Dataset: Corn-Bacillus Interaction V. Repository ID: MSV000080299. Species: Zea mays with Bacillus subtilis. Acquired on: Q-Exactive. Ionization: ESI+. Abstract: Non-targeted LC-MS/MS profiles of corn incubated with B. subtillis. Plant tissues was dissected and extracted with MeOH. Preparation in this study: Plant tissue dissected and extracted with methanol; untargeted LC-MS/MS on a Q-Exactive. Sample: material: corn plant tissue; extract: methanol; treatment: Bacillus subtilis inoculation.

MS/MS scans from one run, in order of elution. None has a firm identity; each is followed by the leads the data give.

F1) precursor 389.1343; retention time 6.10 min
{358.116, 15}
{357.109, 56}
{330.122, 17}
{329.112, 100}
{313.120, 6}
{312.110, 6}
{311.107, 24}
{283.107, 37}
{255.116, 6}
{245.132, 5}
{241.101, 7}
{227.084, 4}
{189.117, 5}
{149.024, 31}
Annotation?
Best ion formula, uncertain: C19H21N2O7+.
Peaks:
- 358.116 C18H18N2O6+•
- 357.109 C18H17N2O6+
- 330.122 C17H18N2O5+•
- 329.112 C17H17N2O5+
- 313.120 C17H17N2O4+
- 283.107 C16H15N2O3+
- 227.084 C18H11+
- 149.024 C8H5O3+

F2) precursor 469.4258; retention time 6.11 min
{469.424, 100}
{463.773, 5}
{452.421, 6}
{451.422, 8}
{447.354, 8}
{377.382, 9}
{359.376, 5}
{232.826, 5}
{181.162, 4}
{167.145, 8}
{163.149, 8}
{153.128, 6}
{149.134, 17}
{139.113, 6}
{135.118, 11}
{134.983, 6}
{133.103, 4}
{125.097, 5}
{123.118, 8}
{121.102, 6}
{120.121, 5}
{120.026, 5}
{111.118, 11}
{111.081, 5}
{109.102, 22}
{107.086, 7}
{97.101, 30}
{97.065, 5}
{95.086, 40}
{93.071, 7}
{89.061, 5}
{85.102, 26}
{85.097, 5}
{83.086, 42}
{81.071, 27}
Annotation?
A weak lead: MG 26:1, C29H56O4, [M+H]+.
Peaks:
- 469.424 C29H57O4+ (precursor)
- 153.128 C10H17O+
- 135.118 C10H15+
- 125.097 C8H13O+
- 123.118 C9H15+
- 111.118 C8H15+
- 111.081 C7H11O+
- 107.086 C8H11+
- 97.101 C7H13+
- 97.065 C6H9O+
- 95.086 C7H11+
- 85.102 C6H13+
- 83.086 C6H11+
- 81.071 C6H9+

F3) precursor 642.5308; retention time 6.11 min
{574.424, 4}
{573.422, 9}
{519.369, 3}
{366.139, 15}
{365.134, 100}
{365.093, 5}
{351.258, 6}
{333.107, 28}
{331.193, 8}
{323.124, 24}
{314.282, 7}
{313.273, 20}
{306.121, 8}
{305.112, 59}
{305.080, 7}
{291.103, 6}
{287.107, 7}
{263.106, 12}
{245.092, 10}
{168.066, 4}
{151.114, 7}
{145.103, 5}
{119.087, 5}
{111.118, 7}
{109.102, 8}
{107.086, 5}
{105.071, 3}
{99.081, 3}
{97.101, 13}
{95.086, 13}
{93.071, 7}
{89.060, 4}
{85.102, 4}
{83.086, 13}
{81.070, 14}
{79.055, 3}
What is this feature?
Best ion formula, uncertain: C37H72NO7+. Some main peaks are unassigned, so the spectrum may be mixed.

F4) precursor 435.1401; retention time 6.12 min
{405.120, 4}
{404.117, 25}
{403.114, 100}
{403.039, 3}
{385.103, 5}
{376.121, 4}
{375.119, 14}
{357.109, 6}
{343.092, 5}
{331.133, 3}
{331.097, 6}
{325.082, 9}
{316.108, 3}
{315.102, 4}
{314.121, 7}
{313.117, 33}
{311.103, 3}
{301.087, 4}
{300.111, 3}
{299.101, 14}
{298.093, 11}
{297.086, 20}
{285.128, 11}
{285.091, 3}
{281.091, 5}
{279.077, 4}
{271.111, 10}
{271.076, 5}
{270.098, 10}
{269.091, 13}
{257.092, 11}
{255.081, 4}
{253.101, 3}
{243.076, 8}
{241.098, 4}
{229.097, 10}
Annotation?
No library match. Candidate ion formulas, none certain: C21H27N2O4S2+ (90% of fragment height). Losses from the precursor: CH4O to 403.114, C2H4O2 to 375.119.

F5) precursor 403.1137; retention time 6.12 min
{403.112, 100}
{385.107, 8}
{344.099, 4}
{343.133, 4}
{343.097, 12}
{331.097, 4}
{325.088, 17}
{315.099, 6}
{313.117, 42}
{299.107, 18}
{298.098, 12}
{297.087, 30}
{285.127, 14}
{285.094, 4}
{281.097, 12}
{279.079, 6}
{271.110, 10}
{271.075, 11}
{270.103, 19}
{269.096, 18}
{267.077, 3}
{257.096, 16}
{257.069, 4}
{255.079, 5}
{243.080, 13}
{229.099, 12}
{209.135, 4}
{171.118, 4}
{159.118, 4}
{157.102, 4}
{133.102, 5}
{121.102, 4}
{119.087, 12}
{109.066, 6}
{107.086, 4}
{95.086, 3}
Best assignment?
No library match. No confident formula. Small ions: 171.118 C13H15+, 109.066 C7H9O+, 107.086 C8H11+, 95.086 C7H11+.

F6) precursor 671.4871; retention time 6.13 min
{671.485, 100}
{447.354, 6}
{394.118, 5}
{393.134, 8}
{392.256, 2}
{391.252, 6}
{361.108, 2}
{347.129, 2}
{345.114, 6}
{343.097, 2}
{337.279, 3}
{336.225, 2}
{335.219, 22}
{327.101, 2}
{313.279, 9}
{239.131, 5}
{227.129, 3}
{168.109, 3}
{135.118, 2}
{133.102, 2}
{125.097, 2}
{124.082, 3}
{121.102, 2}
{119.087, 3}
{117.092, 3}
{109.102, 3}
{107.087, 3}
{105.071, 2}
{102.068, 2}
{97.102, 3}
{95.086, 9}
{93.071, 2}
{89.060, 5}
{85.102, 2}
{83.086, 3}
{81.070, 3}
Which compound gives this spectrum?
Best ion formula, uncertain: C41H67O7+.

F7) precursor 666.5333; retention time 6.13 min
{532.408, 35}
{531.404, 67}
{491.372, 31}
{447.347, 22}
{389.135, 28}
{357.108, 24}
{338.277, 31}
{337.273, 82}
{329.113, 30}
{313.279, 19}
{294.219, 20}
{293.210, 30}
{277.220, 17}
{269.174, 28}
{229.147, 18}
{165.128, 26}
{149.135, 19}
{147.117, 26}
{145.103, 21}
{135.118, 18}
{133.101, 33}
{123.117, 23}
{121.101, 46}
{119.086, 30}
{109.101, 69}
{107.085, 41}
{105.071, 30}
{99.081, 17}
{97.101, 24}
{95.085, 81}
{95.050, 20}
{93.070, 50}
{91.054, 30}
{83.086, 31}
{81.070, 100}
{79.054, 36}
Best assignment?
Best ion formula, uncertain: C39H72NO7+.
Peaks:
- 491.372 C30H51O5+
- 447.347 C28H47O4+
- 337.273 C21H37O3+
- 294.219 C18H30O3+•
- 293.210 C18H29O3+
- 269.174 C15H25O4+
- 229.147 C15H19NO+•
- 165.128 C11H17O+
- 147.117 C11H15+
- 123.117 C9H15+
- 119.086 C9H11+
- 109.101 C8H13+
- 107.085 C8H11+
- 99.081 C6H11O+
- 97.101 C7H13+
- 95.085 C7H11+
- 95.050 C6H7O+
- 93.070 C7H9+
- 91.054 C7H7+
- 83.086 C6H11+
- 81.070 C6H9+
- 79.054 C6H7+

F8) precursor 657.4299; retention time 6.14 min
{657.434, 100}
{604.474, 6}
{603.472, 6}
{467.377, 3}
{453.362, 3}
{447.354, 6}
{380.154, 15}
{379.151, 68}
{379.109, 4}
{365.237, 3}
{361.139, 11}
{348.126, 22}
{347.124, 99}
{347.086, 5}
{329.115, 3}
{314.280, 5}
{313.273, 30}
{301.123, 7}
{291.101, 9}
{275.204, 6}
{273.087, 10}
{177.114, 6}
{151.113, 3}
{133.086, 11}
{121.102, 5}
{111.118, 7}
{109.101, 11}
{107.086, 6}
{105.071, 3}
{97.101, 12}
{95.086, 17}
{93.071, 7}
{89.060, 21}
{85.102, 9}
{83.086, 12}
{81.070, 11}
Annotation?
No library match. No confident formula. Small ions: 111.118 C8H15+, 109.101 C8H13+, 107.086 C8H11+, 97.101 C7H13+, 95.086 C7H11+, 93.071 C7H9+, 89.060 C4H9O2+, 85.102 C6H13+, 83.086 C6H11+, 81.070 C6H9+. Often a marker: 89.060 (polyethylene glycol unit); isomers are possible.

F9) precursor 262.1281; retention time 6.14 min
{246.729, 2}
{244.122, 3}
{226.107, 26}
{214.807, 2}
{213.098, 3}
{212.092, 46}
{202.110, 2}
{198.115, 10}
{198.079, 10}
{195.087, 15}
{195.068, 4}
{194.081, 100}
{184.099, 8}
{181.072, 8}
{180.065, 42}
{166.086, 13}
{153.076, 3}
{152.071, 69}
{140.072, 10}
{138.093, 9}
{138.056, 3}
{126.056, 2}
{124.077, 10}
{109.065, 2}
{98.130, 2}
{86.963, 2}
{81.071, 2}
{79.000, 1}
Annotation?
Tentatively Mycosporine serinol, COC1=C(NC(CO)CO)CC(O)(CO)CC1=O or a related isomer (C11H19NO6, [M+H]+).
Possible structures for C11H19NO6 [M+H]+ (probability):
- Mycosporine serinol, COC1=C(NC(CO)CO)CC(O)(CO)CC1=O (46%)
- not listed (54%)
Peaks:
- 226.107 C11H16NO4+
- 212.092 C10H14NO4+
- 194.081 C10H12NO3+
- 180.065 C9H10NO3+
- 166.086 C9H12NO2+
- 152.071 C8H10NO2+

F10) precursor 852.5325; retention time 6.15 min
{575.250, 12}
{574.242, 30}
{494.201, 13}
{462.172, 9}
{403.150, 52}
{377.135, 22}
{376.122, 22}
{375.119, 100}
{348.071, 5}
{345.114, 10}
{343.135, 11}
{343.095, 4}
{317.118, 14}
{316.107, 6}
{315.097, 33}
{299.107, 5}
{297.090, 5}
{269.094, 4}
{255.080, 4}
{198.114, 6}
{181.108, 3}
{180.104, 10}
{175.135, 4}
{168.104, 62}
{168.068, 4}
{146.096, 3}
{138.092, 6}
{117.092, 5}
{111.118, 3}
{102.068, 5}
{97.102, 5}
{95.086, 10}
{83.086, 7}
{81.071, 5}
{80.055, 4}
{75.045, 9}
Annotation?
Best ion formula, uncertain: C53H71N3NaO5+. This ion alone may not settle the call.
Peaks:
- 574.242 C34H35N2NaO5+•
- 345.114 C22H17O4+
- 343.135 C23H19O3+
- 317.118 C21H17O3+
- 299.107 C21H15O2+
- 198.114 C10H16NO3+
- 117.092 C6H13O2+
- 95.086 C7H11+
- 83.086 C6H11+
- 81.071 C6H9+
- 75.045 C3H7O2+

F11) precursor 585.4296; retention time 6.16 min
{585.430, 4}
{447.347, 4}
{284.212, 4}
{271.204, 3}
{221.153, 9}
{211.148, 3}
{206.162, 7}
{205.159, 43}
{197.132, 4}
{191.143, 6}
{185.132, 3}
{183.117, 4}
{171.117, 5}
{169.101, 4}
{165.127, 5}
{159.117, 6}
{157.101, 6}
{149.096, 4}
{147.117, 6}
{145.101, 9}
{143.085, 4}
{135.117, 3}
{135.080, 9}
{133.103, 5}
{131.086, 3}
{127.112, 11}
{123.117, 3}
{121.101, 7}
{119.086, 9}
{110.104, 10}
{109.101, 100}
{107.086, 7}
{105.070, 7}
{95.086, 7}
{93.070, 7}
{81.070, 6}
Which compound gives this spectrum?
Ion C40H57O3+, likely [M+H]+ of C40H56O3; structure open.
Possible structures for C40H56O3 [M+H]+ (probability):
- CC(=O)CCCC(C)(C)C(=O)C=CC(C)=CC=CC(C)=CC=CC=C(C)C=CC=C(C)C=CC12OC1(C)CCCC2(C)C (8%)
- CC(C#CC1=C(C)CC(O)CC1(C)C)=CCCC(C)=CC=CC=C(C)C=CC=C(C)C=CC12OC1(C)CC(O)CC2(C)C (7%)
- capsanthin, CC(C=CC=C(C)C=CC(=O)C1(C)CC(O)CC1(C)C)=CC=CC=C(C)C=CC=C(C)C=CC1=C(C)CC(O)CC1(C)C (5%)
- not listed (80%)
Peaks:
- 585.430 C40H57O3+ (precursor)
- 221.153 C14H21O2+
- 205.159 C14H21O+
- 191.143 C13H19O+
- 171.117 C13H15+
- 169.101 C13H13+
- 165.127 C11H17O+
- 159.117 C12H15+
- 157.101 C12H13+
- 149.096 C10H13O+
- 147.117 C11H15+
- 145.101 C11H13+
- 135.080 C9H11O+
- 127.112 C8H15O+
- 119.086 C9H11+
- 109.101 C8H13+
- 107.086 C8H11+
- 105.070 C8H9+
- 95.086 C7H11+
- 93.070 C7H9+
- 81.070 C6H9+

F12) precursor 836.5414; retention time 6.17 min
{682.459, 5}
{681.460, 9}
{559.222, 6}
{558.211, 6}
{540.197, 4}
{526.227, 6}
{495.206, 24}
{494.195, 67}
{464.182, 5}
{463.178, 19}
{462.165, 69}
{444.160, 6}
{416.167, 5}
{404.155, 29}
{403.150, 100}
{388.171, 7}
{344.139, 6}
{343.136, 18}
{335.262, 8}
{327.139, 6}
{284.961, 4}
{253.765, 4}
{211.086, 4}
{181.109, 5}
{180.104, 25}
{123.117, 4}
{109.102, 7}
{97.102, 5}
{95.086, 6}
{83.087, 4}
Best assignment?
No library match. No confident formula. Small ions: 109.102 C8H13+, 97.102 C7H13+, 95.086 C7H11+.

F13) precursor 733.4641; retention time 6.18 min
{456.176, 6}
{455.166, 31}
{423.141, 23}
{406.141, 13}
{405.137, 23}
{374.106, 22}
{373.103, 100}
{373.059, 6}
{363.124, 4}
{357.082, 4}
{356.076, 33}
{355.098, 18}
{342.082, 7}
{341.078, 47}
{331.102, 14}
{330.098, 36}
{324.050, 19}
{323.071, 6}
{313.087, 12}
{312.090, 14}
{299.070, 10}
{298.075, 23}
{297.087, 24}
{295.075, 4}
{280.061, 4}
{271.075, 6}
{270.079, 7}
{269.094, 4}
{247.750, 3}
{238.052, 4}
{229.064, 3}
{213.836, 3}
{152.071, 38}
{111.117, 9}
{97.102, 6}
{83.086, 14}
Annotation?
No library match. Candidate ion formulas, none certain: C40H65N2O10+ (91% of fragment height). Small ions: 111.117 C8H15+, 97.102 C7H13+, 83.086 C6H11+.

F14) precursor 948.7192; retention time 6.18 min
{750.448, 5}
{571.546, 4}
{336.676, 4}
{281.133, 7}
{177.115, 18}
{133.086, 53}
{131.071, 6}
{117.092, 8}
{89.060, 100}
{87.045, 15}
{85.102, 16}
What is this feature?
Ion C48H102NO16+, likely [M+NH4]+ of C48H98O16; structure open.
Possible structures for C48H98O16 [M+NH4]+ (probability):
- CCCCCCCCCCCCCCCCCCOCCOCCOCCOCCOCCOCCOCCOCCOCCOCCOCCOCCOCCOCCOCCO (48%)
- not listed (52%)
Peaks:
- 281.133 C22H17+
- 177.115 C11H15NO+•
- 131.071 C6H11O3+
- 117.092 C6H13O2+
- 89.060 C4H9O2+
- 87.045 C4H7O2+
- 85.102 C6H13+

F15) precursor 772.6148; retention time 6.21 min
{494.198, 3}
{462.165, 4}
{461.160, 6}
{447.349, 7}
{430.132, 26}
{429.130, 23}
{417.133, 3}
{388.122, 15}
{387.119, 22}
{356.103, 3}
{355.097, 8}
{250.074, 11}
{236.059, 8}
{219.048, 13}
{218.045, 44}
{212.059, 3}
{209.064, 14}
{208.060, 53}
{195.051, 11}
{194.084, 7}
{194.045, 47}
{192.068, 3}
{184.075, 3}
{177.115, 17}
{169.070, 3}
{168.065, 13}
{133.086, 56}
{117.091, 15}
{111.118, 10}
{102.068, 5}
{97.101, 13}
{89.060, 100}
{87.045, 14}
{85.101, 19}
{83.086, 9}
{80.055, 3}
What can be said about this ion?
Best ion formula, uncertain: C40H86NO12+.
Peaks:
- 208.060 C10H10NO4+
- 195.051 C6H11O7+
- 194.045 C9H8NO4+
- 177.115 C11H15NO+•
- 168.065 C8H10NO3+
- 117.091 C6H13O2+
- 97.101 C7H13+
- 89.060 C4H9O2+
- 87.045 C4H7O2+
- 85.101 C6H13+
- 83.086 C6H11+
